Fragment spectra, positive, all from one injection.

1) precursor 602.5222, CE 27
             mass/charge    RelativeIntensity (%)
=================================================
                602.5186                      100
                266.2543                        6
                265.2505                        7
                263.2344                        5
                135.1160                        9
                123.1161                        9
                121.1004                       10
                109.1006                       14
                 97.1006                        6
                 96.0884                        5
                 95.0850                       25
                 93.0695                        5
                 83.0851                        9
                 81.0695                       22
Low-mass fragments fit 135.1160 C10H15+, 123.1161 C9H15+, 121.1004 C9H13+, 109.1006 C8H13+, 97.1006 C7H13+, 95.0850 C7H11+, 93.0695 C7H9+, 83.0851 C6H11+, 81.0695 C6H9+. Eluted at 14.6 min.

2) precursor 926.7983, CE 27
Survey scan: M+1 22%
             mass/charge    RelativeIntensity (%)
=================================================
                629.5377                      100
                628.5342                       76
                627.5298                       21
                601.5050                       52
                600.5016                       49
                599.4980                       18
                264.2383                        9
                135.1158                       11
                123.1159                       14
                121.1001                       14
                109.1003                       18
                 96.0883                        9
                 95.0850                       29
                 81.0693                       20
Ion formula probably C59H106NO6+. The selected precursor is its M+2 isotope peak. Eluted at 14.6 min.

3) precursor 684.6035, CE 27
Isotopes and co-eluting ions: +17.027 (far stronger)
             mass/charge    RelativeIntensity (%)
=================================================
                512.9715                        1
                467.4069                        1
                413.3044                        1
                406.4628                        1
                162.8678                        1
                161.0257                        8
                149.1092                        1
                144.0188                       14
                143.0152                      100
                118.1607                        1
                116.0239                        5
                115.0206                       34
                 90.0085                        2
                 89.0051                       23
Ion formula probably C42H83O4S+. The selected precursor is its M+1 isotope peak. Confidence 0.73. Eluted at 14.7 min.

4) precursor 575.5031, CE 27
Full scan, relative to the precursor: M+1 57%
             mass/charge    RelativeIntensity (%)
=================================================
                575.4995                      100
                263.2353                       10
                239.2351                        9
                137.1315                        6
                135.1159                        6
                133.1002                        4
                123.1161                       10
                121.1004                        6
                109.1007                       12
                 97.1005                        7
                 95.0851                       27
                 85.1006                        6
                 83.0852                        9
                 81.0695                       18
Ion formula probably C37H67O4+. This spectrum alone may not be enough to confirm it. Confidence 0.68. Eluted at 14.6 min.
Annotated peaks: 81.0695 = C6H9+; 83.0852 = C6H11+; 85.1006 = C6H13+; 95.0851 = C7H11+; 97.1005 = C7H13+; 109.1007 = C8H13+; 121.1004 = C9H13+; 123.1161 = C9H15+; 133.1002 = C10H13+; 135.1159 = C10H15+; 137.1315 = C10H17+; 239.2351 = C16H31O+; 263.2353 = C18H31O+; 575.4995 = C37H67O4+ precursor

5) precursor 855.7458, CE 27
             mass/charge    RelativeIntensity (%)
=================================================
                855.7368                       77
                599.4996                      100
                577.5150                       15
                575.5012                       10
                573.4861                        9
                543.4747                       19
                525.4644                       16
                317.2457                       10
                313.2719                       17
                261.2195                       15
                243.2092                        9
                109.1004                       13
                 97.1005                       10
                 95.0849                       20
C55H99O6+; most likely C55H98O6 as [M+H]+. No structure assigned. Confidence 0.90. Eluted at 14.6 min.
Annotated peaks: 95.0849 = C7H11+; 97.1005 = C7H13+; 109.1004 = C8H13+; 243.2092 = C18H27+; 261.2195 = C18H29O+; 313.2719 = C19H37O3+; 317.2457 = C21H33O2+; 525.4644 = C36H61O2+; 543.4747 = C36H63O3+; 573.4861 = C37H65O4+; 575.5012 = C37H67O4+; 577.5150 = C37H69O4+; 599.4996 = C39H67O4+; 855.7368 = C55H99O6+ precursor

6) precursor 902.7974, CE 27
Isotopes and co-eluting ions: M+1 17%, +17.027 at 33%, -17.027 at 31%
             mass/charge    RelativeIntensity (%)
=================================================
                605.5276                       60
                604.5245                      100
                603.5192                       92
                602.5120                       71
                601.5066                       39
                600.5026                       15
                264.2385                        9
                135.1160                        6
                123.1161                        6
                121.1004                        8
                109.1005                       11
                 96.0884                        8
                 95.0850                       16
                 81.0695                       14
Low-mass fragments fit 135.1160 C10H15+, 123.1161 C9H15+, 121.1004 C9H13+, 109.1005 C8H13+, 95.0850 C7H11+, 81.0695 C6H9+. Eluted at 14.6 min.

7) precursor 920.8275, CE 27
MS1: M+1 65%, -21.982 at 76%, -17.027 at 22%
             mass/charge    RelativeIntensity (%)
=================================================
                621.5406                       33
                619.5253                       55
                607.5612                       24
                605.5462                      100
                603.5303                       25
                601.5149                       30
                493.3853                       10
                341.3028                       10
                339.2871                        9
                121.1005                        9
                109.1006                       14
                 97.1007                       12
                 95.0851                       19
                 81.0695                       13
Ion formula probably C57H110NO7+. Eluted at 14.6 min.
Annotated peaks: 81.0695 = C6H9+; 95.0851 = C7H11+; 97.1007 = C7H13+; 109.1006 = C8H13+; 121.1005 = C9H13+; 339.2871 = C21H39O3+; 341.3028 = C21H41O3+; 493.3853 = C30H53O5+; 603.5303 = C39H71O4+; 605.5462 = C39H73O4+; 607.5612 = C39H75O4+; 619.5253 = C39H71O5+; 621.5406 = C39H73O5+

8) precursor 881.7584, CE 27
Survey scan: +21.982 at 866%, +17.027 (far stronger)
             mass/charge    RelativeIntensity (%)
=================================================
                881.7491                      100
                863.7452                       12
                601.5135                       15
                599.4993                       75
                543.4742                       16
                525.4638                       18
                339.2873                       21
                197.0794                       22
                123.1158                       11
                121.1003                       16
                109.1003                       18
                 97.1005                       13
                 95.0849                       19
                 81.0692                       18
Precursor loses H2O to 863.7452. Low-mass fragments fit 123.1158 C9H15+, 121.1003 C9H13+, 109.1003 C8H13+, 97.1005 C7H13+, 95.0849 C7H11+, 81.0692 C6H9+. Eluted at 14.6 min.

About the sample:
Organism: Helicoverpa armigera
Mass spectrometer: Thermo Fusion Tribrid Orbitrap
Study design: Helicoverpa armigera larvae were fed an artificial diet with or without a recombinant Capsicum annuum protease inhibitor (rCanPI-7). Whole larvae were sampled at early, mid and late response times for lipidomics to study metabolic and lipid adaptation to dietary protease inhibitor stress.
Method: positive mode
Treatment: artificial diet with rCanPI-7 protease inhibitor
Medium: artificial diet
Material: whole larvae
Time: early response (0.5-6 h)
Title: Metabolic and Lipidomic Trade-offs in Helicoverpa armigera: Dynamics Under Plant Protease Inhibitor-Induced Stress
